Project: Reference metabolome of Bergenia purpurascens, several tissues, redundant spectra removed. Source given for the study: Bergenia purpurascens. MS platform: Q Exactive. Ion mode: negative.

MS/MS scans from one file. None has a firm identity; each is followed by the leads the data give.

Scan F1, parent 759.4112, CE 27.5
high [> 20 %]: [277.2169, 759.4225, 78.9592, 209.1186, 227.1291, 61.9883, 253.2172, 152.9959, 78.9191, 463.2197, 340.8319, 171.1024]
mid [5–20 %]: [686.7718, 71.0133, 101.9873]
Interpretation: By mass alone: 171.1024 C9H15O3-, 71.0133 C3H3O2-. Formula: undetermined. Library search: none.

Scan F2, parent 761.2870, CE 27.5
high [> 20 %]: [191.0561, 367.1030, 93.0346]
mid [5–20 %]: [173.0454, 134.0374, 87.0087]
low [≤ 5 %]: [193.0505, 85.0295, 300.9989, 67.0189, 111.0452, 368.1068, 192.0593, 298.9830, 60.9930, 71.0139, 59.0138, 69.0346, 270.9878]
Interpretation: By mass alone: 93.0346 C6H5O-, 87.0087 C3H3O3-. Possible markers: 93.0346 (phenolate). Formula: undetermined. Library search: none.

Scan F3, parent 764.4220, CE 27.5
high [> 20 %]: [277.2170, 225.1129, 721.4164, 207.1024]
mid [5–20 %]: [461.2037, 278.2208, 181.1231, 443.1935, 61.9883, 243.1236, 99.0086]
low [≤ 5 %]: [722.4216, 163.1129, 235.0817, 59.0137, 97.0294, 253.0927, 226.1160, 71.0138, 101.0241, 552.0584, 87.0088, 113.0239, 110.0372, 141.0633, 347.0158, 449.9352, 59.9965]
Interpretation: Neutral losses: HNCO to 721.4164. By mass alone: 99.0086 C4H3O3-. Formula: undetermined. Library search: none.

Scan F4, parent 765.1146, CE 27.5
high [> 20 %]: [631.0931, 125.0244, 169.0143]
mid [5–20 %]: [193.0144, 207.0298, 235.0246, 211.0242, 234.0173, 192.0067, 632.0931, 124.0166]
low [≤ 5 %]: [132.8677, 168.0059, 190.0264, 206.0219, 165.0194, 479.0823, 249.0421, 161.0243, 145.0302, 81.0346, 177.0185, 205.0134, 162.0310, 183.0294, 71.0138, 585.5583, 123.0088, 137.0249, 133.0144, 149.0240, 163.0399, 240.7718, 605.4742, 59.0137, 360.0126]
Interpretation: Tentative composition C32H29O22-. Estimated probability 0.61.
Annotated peaks: 125.0244: C6H5O3-; 169.0143: C7H5O5-; 193.0144: C9H5O5-; 207.0298: C10H7O5-; 211.0242: C9H7O6-; 235.0246: C11H7O6-; 631.0931: C28H23O17-

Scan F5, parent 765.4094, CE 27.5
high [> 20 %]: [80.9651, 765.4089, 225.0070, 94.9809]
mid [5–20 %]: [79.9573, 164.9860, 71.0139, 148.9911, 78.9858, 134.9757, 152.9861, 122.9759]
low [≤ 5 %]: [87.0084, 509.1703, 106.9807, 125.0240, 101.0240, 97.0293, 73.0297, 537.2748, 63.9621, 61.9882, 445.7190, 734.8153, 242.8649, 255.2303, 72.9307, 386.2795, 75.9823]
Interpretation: Tentative composition C37H65O14S-. Estimated probability 0.50.
Annotated peaks: 71.0139: C3H3O2-; 78.9858: CH3O2S-; 80.9651: HO3S-; 94.9809: CH3O3S-; 122.9759: C2H3O4S-; 134.9757: C3H3O4S-; 148.9911: C4H5O4S-; 152.9861: C3H5O5S-; 164.9860: C4H5O5S-; 225.0070: C6H9O7S-; 765.4089: C37H65O14S- (precursor)

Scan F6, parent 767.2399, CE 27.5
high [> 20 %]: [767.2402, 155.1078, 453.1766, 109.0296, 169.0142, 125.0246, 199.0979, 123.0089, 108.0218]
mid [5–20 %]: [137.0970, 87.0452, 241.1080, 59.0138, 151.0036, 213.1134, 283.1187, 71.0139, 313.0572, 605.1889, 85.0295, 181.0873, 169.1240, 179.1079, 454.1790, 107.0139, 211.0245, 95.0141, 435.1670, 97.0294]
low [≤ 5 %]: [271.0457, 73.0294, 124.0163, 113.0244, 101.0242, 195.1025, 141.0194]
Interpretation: Tentative composition C35H43O19-. Estimated probability 0.83.
Annotated peaks: 59.0138: C2H3O2-; 71.0139: C3H3O2-; 73.0294: C3H5O2-; 85.0295: C4H5O2-; 87.0452: C4H7O2-; 95.0141: C5H3O2-; 97.0294: C5H5O2-; 101.0242: C4H5O3-; 108.0218: C6H4O2-•; 109.0296: C6H5O2-; 113.0244: C5H5O3-; 125.0246: C6H5O3-; 137.0970: C9H13O-; 141.0194: C6H5O4-; 155.1078: C9H15O2-; 169.0142: C7H5O5-; 169.1240: C10H17O2-; 179.1079: C11H15O2-; 181.0873: C10H13O3-; 195.1025: C11H15O3-; 199.0979: C10H15O4-; 211.0245: C9H7O6-; 213.1134: C11H17O4-; 241.1080: C12H17O5-; 271.0457: C11H11O8-; 283.1187: C14H19O6-; 313.0572: C13H13O9-; 435.1670: C22H27O9-; 453.1766: C22H29O10-; 605.1889: C29H33O14-; 767.2402: C35H43O19- (precursor)

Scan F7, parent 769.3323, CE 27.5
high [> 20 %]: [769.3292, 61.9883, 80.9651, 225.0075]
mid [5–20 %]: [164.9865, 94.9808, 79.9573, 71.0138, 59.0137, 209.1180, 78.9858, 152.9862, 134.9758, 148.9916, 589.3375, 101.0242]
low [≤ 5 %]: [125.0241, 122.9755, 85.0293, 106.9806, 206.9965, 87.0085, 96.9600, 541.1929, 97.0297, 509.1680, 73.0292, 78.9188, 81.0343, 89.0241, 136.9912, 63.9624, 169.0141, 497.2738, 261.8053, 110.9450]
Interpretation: By mass alone: 101.0242 C4H5O3-, 71.0138 C3H3O2-, 59.0137 C2H3O2-. Formula: undetermined. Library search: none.

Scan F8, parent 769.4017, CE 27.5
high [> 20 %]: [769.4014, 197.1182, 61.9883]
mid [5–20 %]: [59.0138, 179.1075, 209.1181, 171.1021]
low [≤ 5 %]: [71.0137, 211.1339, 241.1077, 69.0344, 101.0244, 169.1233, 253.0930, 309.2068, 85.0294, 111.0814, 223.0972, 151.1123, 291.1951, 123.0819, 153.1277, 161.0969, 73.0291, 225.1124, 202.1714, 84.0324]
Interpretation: By mass alone: 71.0137 C3H3O2-, 59.0138 C2H3O2-. Formula: undetermined. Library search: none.

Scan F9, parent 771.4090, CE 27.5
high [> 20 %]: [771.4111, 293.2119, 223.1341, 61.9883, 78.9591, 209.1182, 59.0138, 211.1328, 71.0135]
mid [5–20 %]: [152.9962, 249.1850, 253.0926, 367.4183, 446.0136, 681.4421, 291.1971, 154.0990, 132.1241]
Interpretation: By mass alone: 154.0990 C7H12N3O-, 71.0135 C3H3O2-, 59.0138 C2H3O2-. Formula: undetermined. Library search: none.

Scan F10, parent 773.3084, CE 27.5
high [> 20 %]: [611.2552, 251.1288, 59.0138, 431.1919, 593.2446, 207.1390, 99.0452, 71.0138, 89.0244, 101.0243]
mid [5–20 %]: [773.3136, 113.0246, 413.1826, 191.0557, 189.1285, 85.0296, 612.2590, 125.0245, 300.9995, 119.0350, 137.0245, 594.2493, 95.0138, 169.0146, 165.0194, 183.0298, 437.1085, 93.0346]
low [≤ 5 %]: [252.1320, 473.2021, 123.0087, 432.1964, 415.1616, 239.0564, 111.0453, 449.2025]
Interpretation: Neutral losses: C6H10O5 to 611.2552, C6H12O6 to 593.2446. By mass alone: 125.0245 C6H5O3-, 119.0350 C4H7O4-, 113.0246 C5H5O3-, 101.0243 C4H5O3-, 99.0452 C5H7O2-, 95.0138 C5H3O2-, 93.0346 C6H5O-, 89.0244 C3H5O3-, 85.0296 C4H5O2-, 71.0138 C3H3O2-, 59.0138 C2H3O2-. Possible markers: 113.0246 (hexuronic acid or hexose fragment), 89.0244 (lactate). Formula: undetermined. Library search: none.

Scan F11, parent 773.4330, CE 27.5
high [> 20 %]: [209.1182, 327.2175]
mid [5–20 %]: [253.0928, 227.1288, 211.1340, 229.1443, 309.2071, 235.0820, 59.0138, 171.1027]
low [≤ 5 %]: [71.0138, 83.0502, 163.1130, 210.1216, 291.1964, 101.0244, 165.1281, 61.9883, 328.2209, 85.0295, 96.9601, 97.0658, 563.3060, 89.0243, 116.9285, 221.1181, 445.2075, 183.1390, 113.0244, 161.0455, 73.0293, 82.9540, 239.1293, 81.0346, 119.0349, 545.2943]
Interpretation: Tentative composition C39H65O15-. Estimated probability 0.59.
Annotated peaks: 59.0138: C2H3O2-; 71.0138: C3H3O2-; 83.0502: C5H7O-; 163.1130: C11H15O-; 171.1027: C9H15O3-; 209.1182: C12H17O3-; 211.1340: C12H19O3-; 227.1288: C12H19O4-; 229.1443: C12H21O4-; 235.0820: C9H15O7-; 253.0928: C9H17O8-; 309.2071: C18H29O4-; 327.2175: C18H31O5-

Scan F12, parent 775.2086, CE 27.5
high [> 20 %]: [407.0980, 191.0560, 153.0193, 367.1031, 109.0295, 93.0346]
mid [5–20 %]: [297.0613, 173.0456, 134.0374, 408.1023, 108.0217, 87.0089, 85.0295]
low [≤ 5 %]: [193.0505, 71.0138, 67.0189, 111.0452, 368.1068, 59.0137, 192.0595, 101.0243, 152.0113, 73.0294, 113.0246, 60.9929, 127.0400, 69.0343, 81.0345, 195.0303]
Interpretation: By mass alone: 173.0456 C7H9O5-, 109.0295 C6H5O2-, 93.0346 C6H5O-, 87.0089 C3H3O3-, 85.0295 C4H5O2-. Possible markers: 93.0346 (phenolate). Formula: undetermined. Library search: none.

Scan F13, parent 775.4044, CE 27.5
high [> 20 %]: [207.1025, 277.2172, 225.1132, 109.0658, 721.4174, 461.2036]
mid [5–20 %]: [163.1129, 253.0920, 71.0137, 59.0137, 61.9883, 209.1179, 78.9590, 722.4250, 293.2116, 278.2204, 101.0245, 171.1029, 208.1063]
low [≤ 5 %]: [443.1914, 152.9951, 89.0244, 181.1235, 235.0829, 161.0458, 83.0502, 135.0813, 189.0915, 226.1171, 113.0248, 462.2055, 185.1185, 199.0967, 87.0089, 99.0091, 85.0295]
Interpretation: By mass alone: 171.1029 C9H15O3-, 163.1129 C11H15O-, 109.0658 C7H9O-, 101.0245 C4H5O3-, 71.0137 C3H3O2-, 59.0137 C2H3O2-. Formula: undetermined. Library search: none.

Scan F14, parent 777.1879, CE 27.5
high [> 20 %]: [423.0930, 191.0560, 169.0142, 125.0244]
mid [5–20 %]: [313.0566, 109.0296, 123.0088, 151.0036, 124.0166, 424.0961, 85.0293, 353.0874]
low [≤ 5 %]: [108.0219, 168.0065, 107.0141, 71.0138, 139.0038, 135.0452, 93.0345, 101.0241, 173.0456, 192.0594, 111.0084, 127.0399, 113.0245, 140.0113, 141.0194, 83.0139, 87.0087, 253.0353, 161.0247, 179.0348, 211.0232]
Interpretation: By mass alone: 125.0244 C6H5O3-, 109.0296 C6H5O2-, 85.0293 C4H5O2-. Formula: undetermined. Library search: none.

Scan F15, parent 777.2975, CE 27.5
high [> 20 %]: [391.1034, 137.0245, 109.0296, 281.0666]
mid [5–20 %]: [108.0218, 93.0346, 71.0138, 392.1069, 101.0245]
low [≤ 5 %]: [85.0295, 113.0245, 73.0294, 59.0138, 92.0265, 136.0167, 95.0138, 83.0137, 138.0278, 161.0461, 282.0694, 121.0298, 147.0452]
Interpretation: By mass alone: 109.0296 C6H5O2-, 101.0245 C4H5O3-, 93.0346 C6H5O-, 71.0138 C3H3O2-. Possible markers: 93.0346 (phenolate). Formula: undetermined. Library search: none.

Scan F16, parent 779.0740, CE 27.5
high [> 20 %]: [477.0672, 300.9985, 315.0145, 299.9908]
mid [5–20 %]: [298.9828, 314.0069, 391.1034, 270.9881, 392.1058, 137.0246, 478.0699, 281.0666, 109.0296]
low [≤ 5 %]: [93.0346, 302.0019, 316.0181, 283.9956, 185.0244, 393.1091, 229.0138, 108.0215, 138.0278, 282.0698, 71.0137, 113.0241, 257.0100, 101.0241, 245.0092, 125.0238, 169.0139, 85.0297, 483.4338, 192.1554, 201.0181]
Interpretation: Tentative composition C35H23O21-. Class: Tannins. Estimated probability 0.83.
Annotated peaks: 109.0296: C6H5O2-; 137.0246: C7H5O3-
